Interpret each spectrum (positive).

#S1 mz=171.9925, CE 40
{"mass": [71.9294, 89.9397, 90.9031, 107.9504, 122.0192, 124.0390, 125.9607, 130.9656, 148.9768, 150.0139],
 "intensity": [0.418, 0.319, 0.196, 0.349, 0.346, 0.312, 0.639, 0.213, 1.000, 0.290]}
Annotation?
Likely inorganic or metal-containing ion. (p = 0.80). Retention 435 s.

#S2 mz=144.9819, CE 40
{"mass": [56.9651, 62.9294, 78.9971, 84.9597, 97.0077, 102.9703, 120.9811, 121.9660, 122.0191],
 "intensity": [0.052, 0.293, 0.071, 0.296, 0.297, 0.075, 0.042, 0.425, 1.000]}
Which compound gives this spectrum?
Likely inorganic or metal-containing ion. (p = 0.80) The spectrum may be mixed. Retention 437 s.

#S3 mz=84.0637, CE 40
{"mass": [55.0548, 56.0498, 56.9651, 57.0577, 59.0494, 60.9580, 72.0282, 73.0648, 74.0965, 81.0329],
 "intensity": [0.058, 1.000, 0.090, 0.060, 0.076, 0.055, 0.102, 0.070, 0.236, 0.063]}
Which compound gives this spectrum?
Likely formula C4H6N2 ([M+H]+, ion C4H7N2+). What was isolated is the M+1 isotope of that ion. (p = 0.71) The spectrum may be mixed. Retention 446 s.

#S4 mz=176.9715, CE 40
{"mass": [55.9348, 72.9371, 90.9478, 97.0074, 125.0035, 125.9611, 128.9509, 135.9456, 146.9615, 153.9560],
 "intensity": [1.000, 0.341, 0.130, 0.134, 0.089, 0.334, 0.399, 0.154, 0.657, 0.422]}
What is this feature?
Likely inorganic or metal-containing ion. (p = 0.80). Retention 438 s.

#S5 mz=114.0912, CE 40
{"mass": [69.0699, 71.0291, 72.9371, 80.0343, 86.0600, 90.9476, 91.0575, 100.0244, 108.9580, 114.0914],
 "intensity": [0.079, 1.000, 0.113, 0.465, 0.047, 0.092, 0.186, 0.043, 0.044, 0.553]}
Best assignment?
Best ion formula, uncertain: C6H12NO+. Some main peaks are unassigned, so the spectrum may be mixed. The spectrum may be mixed. Retention 444 s.

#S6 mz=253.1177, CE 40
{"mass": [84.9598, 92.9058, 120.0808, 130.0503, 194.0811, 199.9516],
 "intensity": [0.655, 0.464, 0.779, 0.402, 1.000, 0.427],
 "ion": ["", "", "C8H10N+ (loss of C4H7NO4)", "C5H8NO3+ (loss of C7H9NO)", "C10H12NO3+ (loss of C2H5NO)", ""]}
Identity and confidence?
Best ion formula, uncertain: C12H17N2O4+. (p = 0.67). Retention 446 s.

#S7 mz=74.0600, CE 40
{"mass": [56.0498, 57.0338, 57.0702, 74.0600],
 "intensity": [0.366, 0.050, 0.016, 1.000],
 "ion": ["C3H6N+ (loss of H2O)", "C3H5O+ (loss of NH3)", "", "C3H8NO+ precursor"]}
What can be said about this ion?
[M+H]+ of C3H7NO; best candidate, uncertain: Aminoacetone, CC(=O)CN. (p = 0.52). Retention 444 s.
Chance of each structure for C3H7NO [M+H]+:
  Aminoacetone, CC(=O)CN (52%)
  other (48%)

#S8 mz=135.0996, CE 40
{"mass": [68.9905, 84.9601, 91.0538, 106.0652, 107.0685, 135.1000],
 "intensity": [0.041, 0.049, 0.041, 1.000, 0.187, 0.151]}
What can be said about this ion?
Ion formula C9H12N+; adduct and structure open. What was isolated is the M+1 isotope of that ion. (p = 0.98). Retention 435 s.

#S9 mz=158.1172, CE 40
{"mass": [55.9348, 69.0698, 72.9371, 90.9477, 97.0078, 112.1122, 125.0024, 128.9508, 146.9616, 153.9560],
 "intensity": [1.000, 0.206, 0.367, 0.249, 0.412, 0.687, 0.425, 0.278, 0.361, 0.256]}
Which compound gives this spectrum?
Likely formula C8H15NO2 ([M+H]+, ion C8H16NO2+). Some main peaks are unassigned, so the spectrum may be mixed. Retention 438 s.

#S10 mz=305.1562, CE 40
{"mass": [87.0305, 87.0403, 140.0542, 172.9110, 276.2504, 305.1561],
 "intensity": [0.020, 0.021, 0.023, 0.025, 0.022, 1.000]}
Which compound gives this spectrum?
Best ion formula, uncertain: C12H26NaO7+. Another ion of the same compound would help confirm this. Retention 441 s.

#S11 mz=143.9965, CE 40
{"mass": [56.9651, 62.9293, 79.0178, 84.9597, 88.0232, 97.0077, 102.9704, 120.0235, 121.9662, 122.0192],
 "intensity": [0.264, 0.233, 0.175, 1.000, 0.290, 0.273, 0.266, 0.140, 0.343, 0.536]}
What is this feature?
Likely inorganic or metal-containing ion. This scan alone may not settle the call. (p = 0.78). Retention 437 s.

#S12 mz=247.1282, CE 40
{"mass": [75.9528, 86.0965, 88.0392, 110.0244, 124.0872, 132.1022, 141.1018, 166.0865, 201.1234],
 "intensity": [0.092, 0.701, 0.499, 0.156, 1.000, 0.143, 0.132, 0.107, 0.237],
 "ion": ["", "C5H12N+ (loss of C5H7NO5)", "C3H6NO2+ (loss of C7H13NO3)", "C5H4NO2+ (loss of C5H15NO3)", "", "C6H14NO2+ (loss of C4H5NO3)", "C7H13N2O+ (loss of C3H6O4)", "C9H12NO2+ (loss of CH7NO3)", "C9H17N2O3+ (loss of CH2O2)"]}
What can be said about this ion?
Likely formula C10H18N2O5 ([M+H]+, ion C10H19N2O5+). (p = 0.92). Retention 434 s.
Chance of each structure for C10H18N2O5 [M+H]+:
  beta-Aspartylleucine, CC(C)CC(NC(=O)CC(N)C(=O)O)C(=O)O (13%)
  other (87%)

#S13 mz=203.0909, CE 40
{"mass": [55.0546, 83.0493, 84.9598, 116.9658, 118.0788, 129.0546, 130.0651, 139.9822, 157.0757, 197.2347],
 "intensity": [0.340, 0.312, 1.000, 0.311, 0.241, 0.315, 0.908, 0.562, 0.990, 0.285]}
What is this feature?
Best ion formula, uncertain: C9H15O5+. This scan alone may not settle the call. Some main peaks are unassigned, so the spectrum may be mixed. Retention 435 s.

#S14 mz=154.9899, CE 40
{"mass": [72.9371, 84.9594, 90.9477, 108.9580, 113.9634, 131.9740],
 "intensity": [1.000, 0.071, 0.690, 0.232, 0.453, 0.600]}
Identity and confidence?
Likely inorganic or metal-containing ion. (p = 0.80). Retention 442 s.

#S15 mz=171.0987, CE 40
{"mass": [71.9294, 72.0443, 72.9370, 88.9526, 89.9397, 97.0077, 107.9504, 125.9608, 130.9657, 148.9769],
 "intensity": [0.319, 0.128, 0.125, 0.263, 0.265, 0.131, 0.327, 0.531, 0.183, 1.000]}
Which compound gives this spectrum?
Ion formula C7H16NaO3+; adduct and structure open. Another ion of the same compound would help confirm this. Some main peaks are unassigned, so the spectrum may be mixed. The spectrum may be mixed. Retention 436 s.

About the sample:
Organism or sample type: Canis lupus familiaris
Mass spectrometer: Thermo Q Exactive Orbitrap
Material: serum
Sample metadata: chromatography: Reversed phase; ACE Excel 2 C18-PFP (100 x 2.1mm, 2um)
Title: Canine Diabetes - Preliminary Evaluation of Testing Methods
